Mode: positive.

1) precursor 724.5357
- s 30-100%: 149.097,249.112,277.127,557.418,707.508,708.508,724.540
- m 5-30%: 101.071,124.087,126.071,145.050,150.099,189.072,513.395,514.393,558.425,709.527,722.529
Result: Neutral losses: NH3 to 707.508. By mass alone: 124.087 C6H10N3+, 101.071 C4H9N2O+. Formula: undetermined. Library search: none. Retention 12.6 min.

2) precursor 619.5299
- s 30-100%: 619.530 [C37H72NaO5+ (precursor)]
- m 5-30%: 321.239 [C18H34NaO3+],323.256,617.511
- w 0-5%: 135.117 [C10H15+],291.232 [C19H31O2+],293.247 [C19H33O2+],294.248,297.278 [C19H37O2+],322.243,324.260,335.253 [C19H36NaO3+],341.303 [C21H41O3+],603.494 [C36H68NaO5+ loss of CH4]
Result: Best ion formula, uncertain: C37H72NaO5+. Confidence 0.53. Retention 12.6 min.

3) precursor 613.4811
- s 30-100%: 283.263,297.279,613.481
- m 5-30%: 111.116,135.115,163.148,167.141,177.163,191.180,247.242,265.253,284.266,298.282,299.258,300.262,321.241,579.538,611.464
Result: By mass alone: 163.148 C12H19+, 111.116 C8H15+. Formula: undetermined. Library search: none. Retention 12.6 min.

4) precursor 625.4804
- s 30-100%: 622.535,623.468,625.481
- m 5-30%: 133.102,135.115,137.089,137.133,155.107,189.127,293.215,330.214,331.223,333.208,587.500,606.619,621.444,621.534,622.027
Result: By mass alone: 137.133 C10H17+, 133.102 C10H13+. Formula: undetermined. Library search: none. Retention 12.6 min.

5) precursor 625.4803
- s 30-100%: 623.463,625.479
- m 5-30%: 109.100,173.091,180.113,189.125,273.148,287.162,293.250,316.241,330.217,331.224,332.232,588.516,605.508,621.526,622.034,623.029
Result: By mass alone: 173.091 C7H13N2O3+, 109.100 C8H13+. Formula: undetermined. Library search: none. Retention 12.7 min.

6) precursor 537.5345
- s 30-100%: 282.279 [C18H36NO+],537.533 [C34H69N2O2+ (precursor)]
- m 5-30%: 281.296 [C18H37N2+],283.281,299.306 [C18H39N2O+]
- w 0-5%: 124.089,177.166,300.308,310.307,416.361,519.522
Result: [M+H]+ of C34H68N2O2; a weak lead is N-[2-(hexadecanoylamino)ethyl]hexadecanamide, CCCCCCCCCCCCCCCC(=O)NCCNC(=O)CCCCCCCCCCCCCCC or something close to it. Confidence 0.68. Retention 12.7 min.
Candidates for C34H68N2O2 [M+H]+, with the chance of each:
- N-[2-(hexadecanoylamino)ethyl]hexadecanamide, CCCCCCCCCCCCCCCC(=O)NCCNC(=O)CCCCCCCCCCCCCCC: 68%
- something else: 32%

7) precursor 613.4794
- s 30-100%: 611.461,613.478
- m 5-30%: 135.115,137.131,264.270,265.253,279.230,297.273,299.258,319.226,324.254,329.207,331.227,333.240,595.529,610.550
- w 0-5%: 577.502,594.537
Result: By mass alone: 137.131 C10H17+. Formula candidates: C34H65N2O7+ (64% of fragment height). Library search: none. Retention 12.8 min.

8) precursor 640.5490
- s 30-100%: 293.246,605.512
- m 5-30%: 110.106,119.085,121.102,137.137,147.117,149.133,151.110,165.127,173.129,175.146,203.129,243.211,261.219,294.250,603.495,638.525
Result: Neutral losses: H2O + NH3 to 605.512. By mass alone: 165.127 C11H17O+, 149.133 C11H17+, 147.117 C11H15+, 121.102 C9H13+, 119.085 C9H11+. Formula: undetermined. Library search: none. Retention 12.9 min.

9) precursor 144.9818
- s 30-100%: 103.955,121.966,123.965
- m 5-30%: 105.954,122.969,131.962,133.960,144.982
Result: Likely inorganic or metal-containing ion. Confidence 0.80. Retention 12.9 min.

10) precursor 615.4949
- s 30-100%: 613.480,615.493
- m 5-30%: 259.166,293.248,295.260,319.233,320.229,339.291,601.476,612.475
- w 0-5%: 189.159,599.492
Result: Best ion formula, uncertain: C37H68NaO5+. Another ion of the same compound would help confirm this. Retention 12.9 min.

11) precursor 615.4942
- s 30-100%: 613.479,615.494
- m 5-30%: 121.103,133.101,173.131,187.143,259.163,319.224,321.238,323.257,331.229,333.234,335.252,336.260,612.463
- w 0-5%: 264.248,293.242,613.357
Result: Best ion formula, uncertain: C37H68NaO5+. Another ion of the same compound would help confirm this. Retention 13.0 min.

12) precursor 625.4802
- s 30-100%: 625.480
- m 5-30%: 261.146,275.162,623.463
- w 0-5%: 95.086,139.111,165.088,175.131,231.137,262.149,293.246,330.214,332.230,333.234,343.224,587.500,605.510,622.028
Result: Best ion formula, uncertain: C38H66NaO5+. Another ion of the same compound would help confirm this. Retention 13.0 min.

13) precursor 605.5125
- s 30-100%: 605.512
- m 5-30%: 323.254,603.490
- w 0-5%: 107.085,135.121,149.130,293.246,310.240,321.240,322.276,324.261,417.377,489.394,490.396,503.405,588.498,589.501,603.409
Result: Ion formula C36H70NaO5+; adduct and structure open. Another ion of the same compound would help confirm this. Retention 13.0 min.

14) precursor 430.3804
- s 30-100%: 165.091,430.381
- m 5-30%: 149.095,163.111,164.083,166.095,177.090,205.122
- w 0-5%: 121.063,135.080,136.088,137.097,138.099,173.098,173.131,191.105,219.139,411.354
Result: Formula candidates: C25H53NO2P+ (64% of fragment height). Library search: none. Retention 13.1 min.

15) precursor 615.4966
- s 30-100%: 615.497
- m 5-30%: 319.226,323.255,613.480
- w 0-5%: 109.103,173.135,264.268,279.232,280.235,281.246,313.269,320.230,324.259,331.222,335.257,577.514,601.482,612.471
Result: Best ion formula, uncertain: C37H68NaO5+. Retention 13.2 min.

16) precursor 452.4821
- s 30-100%: 452.481 [C30H62NO+ (precursor)]
- m 5-30%: 200.201 [C12H26NO+],228.232 [C14H30NO+],256.263 [C16H34NO+ loss of C14H28],257.264,284.297
- w 0-5%: 450.199
Result: [M+H]+ of C30H61NO; a weak lead is N-hexadecyltetradecanamide, CCCCCCCCCCCCCCCCNC(=O)CCCCCCCCCCCCC or something close to it. Likely class: Fatty Acyls. Confidence 0.52. Retention 13.2 min.
Candidates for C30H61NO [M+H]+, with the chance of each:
- N-hexadecyltetradecanamide, CCCCCCCCCCCCCCCCNC(=O)CCCCCCCCCCCCC: 36%
- N-octadecyldodecanamide, CCCCCCCCCCCCCCCCCCNC(=O)CCCCCCCCCCC: 33%
- N-tetradecylhexadecanamide, CCCCCCCCCCCCCCCC(=O)NCCCCCCCCCCCCCC: 11%
- something else: 20%

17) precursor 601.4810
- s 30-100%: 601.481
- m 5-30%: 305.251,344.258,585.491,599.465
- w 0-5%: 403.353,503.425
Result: Best ion formula, uncertain: C38H65O5+. This scan alone may not settle the call. Retention 13.2 min.

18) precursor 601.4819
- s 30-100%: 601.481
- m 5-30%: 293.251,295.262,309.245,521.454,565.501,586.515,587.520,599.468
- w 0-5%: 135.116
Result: Best ion formula, uncertain: C38H65O5+. Retention 13.2 min.

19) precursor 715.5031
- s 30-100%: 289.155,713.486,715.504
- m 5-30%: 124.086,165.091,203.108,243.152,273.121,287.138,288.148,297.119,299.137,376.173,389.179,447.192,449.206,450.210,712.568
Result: Formula candidates: C38H72N2O8P+ (87% of fragment height). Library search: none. Retention 13.3 min.

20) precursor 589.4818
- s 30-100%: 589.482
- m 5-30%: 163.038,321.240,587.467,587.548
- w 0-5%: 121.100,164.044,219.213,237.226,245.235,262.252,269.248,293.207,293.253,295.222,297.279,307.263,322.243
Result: Best ion formula, uncertain: C37H65O5+. Retention 13.3 min.

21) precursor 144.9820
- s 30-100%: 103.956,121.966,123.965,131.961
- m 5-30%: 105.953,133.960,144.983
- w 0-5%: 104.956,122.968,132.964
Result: Likely inorganic or metal-containing ion. Confidence 0.80. Retention 13.4 min.

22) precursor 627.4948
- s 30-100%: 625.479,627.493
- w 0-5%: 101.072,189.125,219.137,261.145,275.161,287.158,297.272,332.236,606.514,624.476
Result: Formula candidates: C35H67N2O7+ (65% of fragment height). Under C35H67N2O7+: assigned ions: 275.161 C12H23N2O5+, 261.145 C11H21N2O5+, 219.137 C14H19O2+. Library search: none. Retention 13.5 min.

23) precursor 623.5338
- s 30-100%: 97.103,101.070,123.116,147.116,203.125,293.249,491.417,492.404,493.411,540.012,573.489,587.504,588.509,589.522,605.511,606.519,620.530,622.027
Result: By mass alone: 147.116 C11H15+, 123.116 C9H15+, 101.070 C4H9N2O+. Formula: undetermined. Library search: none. Retention 13.5 min.

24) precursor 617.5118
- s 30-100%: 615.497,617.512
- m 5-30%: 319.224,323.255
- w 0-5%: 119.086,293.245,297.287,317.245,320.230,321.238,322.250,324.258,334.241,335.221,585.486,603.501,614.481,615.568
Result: Likely formula C37H70O5 ([M+Na]+, ion C37H70NaO5+). Retention 13.5 min.

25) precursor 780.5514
- s 30-100%: 146.981 [C2H5NaO4P+],184.073,780.551 [C42H80NNaO8P+ (precursor)]
- m 5-30%: 575.500,597.484,778.543
- w 0-5%: 109.100,124.999,134.103,135.113,164.994,185.074,263.239,441.237,465.237,576.506,598.487,721.475
Result: Best ion formula, uncertain: C42H80NNaO8P+. Confidence 0.62. Retention 13.6 min.

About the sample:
Source: Homo sapiens
Mass spectrometer: maXis
Study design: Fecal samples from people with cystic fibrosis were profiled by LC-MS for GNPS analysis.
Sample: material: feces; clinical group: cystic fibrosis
Title: CF Fecal study
